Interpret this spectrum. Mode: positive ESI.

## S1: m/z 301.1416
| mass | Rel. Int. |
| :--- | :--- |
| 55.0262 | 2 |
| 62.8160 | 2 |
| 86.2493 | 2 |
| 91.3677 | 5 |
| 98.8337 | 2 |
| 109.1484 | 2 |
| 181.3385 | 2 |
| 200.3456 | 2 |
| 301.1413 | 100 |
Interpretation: Composition C16H22NaO4+; not identified further. Another ion of the same compound would help confirm this.

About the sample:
Source: Homo sapiens
Mass spectrometer: Thermo Q Exactive Orbitrap
Preparation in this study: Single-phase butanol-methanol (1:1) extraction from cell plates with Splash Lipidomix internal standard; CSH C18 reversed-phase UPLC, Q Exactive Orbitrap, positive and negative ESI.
Sample metadata: material: LNCaP AI cells; method: positive polarity, reversed-phase C18; extract: butanol-methanol (1:1); strain: LNCaP AI; chromatography: Reversed phase; Acquity CSH C18 (100 x 2.1mm, 1.7um)
Study: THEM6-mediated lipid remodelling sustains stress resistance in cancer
